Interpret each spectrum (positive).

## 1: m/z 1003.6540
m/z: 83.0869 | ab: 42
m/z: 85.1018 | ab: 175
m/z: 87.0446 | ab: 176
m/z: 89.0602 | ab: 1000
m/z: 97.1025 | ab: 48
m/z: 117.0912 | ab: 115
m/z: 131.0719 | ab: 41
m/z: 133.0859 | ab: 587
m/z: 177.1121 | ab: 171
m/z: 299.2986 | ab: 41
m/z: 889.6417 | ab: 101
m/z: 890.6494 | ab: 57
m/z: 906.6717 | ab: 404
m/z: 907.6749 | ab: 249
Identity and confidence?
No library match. Formula: undetermined. By mass alone: 117.0912 C6H13O2+, 89.0602 C4H9O2+, 87.0446 C4H7O2+, 85.1018 C6H13+. Retention time: 6.3 min.

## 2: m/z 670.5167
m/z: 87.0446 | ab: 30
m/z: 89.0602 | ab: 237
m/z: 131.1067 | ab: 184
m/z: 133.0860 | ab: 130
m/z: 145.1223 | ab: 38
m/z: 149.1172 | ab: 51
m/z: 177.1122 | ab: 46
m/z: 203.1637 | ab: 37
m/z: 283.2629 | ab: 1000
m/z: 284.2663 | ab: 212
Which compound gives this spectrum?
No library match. Formula: undetermined. By mass alone: 149.1172 C7H17O3+, 133.0860 C6H13O3+, 131.1067 C7H15O2+, 89.0602 C4H9O2+. Retention time: 5.8 min.

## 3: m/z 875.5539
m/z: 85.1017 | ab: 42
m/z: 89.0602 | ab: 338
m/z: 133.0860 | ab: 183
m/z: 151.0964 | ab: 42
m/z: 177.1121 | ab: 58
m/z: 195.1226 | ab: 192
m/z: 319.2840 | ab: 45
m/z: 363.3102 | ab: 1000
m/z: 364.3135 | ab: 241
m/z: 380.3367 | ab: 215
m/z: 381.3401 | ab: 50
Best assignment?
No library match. Formula: undetermined. By mass alone: 133.0860 C6H13O3+, 89.0602 C4H9O2+. Retention time: 5.3 min.

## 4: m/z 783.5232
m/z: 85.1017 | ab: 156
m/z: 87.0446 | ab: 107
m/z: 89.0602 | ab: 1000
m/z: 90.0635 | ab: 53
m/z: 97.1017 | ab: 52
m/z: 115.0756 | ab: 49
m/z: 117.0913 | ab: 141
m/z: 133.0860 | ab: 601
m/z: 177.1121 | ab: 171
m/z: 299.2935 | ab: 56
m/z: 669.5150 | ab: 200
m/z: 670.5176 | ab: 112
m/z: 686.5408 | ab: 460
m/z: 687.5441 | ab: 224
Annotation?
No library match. Formula: undetermined. By mass alone: 133.0860 C6H13O3+, 117.0913 C6H13O2+, 97.1017 C7H13+, 89.0602 C4H9O2+, 87.0446 C4H7O2+, 85.1017 C6H13+. Retention time: 6.3 min.

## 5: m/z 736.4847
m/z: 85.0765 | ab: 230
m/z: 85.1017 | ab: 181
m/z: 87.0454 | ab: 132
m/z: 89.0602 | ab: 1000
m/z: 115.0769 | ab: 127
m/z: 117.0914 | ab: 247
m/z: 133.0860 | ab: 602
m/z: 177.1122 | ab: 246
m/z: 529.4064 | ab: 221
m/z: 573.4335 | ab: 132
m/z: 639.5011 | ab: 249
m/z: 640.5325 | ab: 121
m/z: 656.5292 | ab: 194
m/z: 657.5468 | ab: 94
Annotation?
Tentatively CCCCCCCCCCCCCCCCOCCOCCOCCOCCOCCOCCOCCOCCOCCOS(=O)(=O)O or a related isomer (C34H70O13S, [M+NH4]+). Retention time: 6.6 min.
Peak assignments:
  m/z 177.1122 C8H17O4+
  m/z 133.0860 C6H13O3+
  m/z 117.0914 C6H13O2+
  m/z 89.0602 C4H9O2+
  m/z 85.1017 C6H13+
Chance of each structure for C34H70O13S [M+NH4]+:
  CCCCCCCCCCCCCCCCOCCOCCOCCOCCOCCOCCOCCOCCOCCOS(=O)(=O)O (53%)
  other (47%)

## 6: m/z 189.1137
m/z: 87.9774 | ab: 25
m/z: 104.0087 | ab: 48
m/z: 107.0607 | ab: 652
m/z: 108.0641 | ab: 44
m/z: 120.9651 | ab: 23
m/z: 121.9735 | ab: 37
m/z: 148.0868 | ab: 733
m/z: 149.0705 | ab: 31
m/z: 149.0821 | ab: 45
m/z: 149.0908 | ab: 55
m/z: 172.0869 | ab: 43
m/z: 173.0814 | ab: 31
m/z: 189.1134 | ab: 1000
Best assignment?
Best ion formula, uncertain: C10H13N4+. Retention time: 7.7 min.
Peak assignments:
  m/z 189.1134 precursor
  m/z 173.0814 C9H9N4+
  m/z 172.0869 C10H10N3+
  m/z 149.0821 C7H9N4+
  m/z 148.0868 C8H10N3+
  m/z 107.0607 C6H7N2+

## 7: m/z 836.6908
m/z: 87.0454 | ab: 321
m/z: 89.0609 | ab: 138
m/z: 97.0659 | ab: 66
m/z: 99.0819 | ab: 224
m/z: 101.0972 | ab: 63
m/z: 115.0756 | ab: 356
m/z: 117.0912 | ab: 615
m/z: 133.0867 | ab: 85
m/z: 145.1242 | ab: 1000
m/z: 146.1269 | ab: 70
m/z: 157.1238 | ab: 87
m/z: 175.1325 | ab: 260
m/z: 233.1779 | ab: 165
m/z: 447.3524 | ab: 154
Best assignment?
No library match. Formula: undetermined. By mass alone: 133.0867 C6H13O3+, 117.0912 C6H13O2+, 115.0756 C6H11O2+. Retention time: 6.9 min.

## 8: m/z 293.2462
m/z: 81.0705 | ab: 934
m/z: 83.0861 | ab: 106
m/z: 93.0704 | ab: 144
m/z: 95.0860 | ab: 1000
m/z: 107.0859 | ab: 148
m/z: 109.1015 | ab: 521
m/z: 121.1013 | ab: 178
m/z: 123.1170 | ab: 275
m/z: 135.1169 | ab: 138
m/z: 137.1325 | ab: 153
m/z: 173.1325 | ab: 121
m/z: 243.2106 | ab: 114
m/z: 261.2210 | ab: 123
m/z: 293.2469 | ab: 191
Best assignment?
A weak lead: FA 18:3 methyl ester, C19H32O2, [M+H]+. Retention time: 5.6 min.
Peak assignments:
  m/z 293.2469 precursor
  m/z 261.2210 C18H29O+
  m/z 243.2106 C18H27+
  m/z 137.1325 C10H17+
  m/z 135.1169 C10H15+
  m/z 123.1170 C9H15+
  m/z 121.1013 C9H13+
  m/z 109.1015 C8H13+
  m/z 107.0859 C8H11+
  m/z 95.0860 C7H11+
  m/z 93.0704 C7H9+
  m/z 83.0861 C6H11+
  m/z 81.0705 C6H9+

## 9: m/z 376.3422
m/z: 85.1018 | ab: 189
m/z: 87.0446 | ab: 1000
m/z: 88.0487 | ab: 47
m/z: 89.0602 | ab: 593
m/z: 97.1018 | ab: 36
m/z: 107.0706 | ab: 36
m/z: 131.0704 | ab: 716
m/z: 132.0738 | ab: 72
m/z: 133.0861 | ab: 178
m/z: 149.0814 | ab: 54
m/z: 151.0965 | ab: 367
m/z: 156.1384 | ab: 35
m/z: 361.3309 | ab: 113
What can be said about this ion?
Ion C21H46NO4+, likely [M+NH4]+ of C21H42O4; structure open. Retention time: 6.4 min.
Peak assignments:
  m/z 151.0965 C6H15O4+
  m/z 149.0814 C6H13O4+
  m/z 131.0704 C6H11O3+
  m/z 87.0446 C4H7O2+
  m/z 85.1018 C6H13+
Chance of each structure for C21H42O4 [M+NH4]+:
  2-(2-pentadecoxyethoxy)ethyl acetate, CCCCCCCCCCCCCCCOCCOCCOC(C)=O (34%)
  other (66%)

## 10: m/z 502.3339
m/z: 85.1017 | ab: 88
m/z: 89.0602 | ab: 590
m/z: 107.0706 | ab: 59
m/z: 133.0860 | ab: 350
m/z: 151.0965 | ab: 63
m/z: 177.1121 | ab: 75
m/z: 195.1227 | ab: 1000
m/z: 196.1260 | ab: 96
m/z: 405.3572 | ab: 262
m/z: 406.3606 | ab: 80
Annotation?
Best ion formula, uncertain: C22H44N7O6+. The call may need more than this one scan. Retention time: 6.1 min.
Peak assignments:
  m/z 195.1227 C8H19O5+
  m/z 151.0965 C6H15O4+
  m/z 107.0706 C4H11O3+
  m/z 85.1017 C6H13+

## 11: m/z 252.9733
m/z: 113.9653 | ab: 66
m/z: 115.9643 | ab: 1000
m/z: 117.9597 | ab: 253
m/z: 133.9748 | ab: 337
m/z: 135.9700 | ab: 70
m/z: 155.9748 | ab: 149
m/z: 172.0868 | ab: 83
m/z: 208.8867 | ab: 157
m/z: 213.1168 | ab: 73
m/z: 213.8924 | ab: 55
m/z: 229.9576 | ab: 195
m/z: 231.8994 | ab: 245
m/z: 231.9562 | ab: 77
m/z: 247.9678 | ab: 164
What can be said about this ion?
Likely inorganic or metal-containing ion. Retention time: 7.8 min.

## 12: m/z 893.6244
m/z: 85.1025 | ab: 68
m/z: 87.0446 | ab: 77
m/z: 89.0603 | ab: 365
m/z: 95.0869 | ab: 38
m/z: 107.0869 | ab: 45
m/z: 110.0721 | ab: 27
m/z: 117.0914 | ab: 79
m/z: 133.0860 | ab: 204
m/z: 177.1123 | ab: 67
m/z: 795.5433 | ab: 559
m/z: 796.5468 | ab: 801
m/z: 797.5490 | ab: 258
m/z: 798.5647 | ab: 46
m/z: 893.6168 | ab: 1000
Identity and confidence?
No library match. Formula: undetermined. By mass alone: 133.0860 C6H13O3+, 117.0914 C6H13O2+, 89.0603 C4H9O2+, 87.0446 C4H7O2+. Retention time: 5.7 min.

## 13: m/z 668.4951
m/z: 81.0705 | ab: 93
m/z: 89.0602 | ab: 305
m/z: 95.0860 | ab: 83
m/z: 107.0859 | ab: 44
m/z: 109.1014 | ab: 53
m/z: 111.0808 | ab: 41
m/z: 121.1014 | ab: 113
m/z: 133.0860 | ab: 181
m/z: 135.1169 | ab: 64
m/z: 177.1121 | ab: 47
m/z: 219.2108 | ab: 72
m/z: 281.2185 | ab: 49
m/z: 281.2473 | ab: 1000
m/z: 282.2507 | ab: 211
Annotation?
Ion C34H70NO11+, likely [M+NH4]+ of C34H66O11; structure open. Retention time: 5.7 min.
Peak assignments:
  m/z 281.2473 C18H33O2+
  m/z 219.2108 C16H27+
  m/z 177.1121 C8H17O4+
  m/z 135.1169 C10H15+
  m/z 133.0860 C6H13O3+
  m/z 121.1014 C9H13+
  m/z 111.0808 C7H11O+
  m/z 109.1014 C8H13+
  m/z 107.0859 C8H11+
  m/z 95.0860 C7H11+
  m/z 89.0602 C4H9O2+
  m/z 81.0705 C6H9+
Chance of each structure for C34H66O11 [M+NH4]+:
  CCCCCCC=CCCCCCCCC(=O)OCCOCCOCCOCCOCCOCCOCCOCCOCCO (in silico) (20%)
  other (80%)

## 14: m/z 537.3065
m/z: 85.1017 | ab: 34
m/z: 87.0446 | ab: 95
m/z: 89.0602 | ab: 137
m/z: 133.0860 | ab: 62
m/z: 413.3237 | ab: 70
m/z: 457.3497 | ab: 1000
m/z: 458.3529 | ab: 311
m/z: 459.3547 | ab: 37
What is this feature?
[M+Na]+ of C24H50O9S; probably CCCCCCCCCCCCCCOCCOCCOCCOCCOCCOS(=O)(=O)O or a near isomer. Class: Organic sulfuric acids and derivatives. Retention time: 6.0 min.
Peak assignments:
  m/z 457.3497 C24H50NaO6+
  m/z 413.3237 C22H46NaO5+
  m/z 133.0860 C6H13O3+
  m/z 89.0602 C4H9O2+
  m/z 87.0446 C4H7O2+
Chance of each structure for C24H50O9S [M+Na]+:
  CCCCCCCCCCCCCCOCCOCCOCCOCCOCCOS(=O)(=O)O (72%)
  other (28%)

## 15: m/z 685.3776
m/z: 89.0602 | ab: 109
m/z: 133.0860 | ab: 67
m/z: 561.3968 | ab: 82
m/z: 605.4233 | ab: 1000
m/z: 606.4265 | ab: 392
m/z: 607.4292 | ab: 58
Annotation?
Ion C30H62NaO13S+, likely [M+Na]+ of C30H62O13S; structure open. Retention time: 5.5 min.
Peak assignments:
  m/z 605.4233 C30H62NaO10+
  m/z 561.3968 C28H58NaO9+
  m/z 133.0860 C6H13O3+
  m/z 89.0602 C4H9O2+
Chance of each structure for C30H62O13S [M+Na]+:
  CCCCCCCCCCCCOCCOCCOCCOCCOCCOCCOCCOCCOCCOS(=O)(=O)O (48%)
  other (52%)

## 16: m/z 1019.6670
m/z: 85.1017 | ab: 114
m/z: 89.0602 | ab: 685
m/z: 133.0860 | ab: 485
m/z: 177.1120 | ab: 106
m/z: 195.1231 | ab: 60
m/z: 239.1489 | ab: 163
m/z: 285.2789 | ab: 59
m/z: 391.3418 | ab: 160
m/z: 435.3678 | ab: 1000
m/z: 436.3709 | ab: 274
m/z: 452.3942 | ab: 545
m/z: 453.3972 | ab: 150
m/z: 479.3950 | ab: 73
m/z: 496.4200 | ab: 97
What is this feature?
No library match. Formula: undetermined. By mass alone: 133.0860 C6H13O3+, 89.0602 C4H9O2+, 85.1017 C6H13+. Retention time: 6.0 min.

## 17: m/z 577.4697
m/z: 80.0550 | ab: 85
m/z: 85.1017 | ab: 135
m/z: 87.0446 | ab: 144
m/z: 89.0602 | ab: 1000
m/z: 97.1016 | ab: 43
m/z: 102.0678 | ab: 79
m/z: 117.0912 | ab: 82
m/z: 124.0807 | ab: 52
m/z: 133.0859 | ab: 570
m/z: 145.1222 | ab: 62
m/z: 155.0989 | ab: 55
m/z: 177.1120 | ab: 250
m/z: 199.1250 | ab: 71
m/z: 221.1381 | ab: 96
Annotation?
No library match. Tentative formulas, best first: C32H65O8+ (score 0.16, explains 81%). By mass alone: 117.0912 C6H13O2+, 89.0602 C4H9O2+, 87.0446 C4H7O2+, 85.1017 C6H13+. Retention time: 5.9 min.

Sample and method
Species: Homo sapiens
Mass spectrometer: Q Exactive
Preparation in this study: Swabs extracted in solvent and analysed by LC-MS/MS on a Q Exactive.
Study design: Swabs were taken from the skin of three volunteers and from surfaces of a car to map the chemistry of human habitats. The design compares body sites and car surfaces, with blanks as controls.
Area: right
Material: skin swab
Data set: MS Group 3 through 3
Accession: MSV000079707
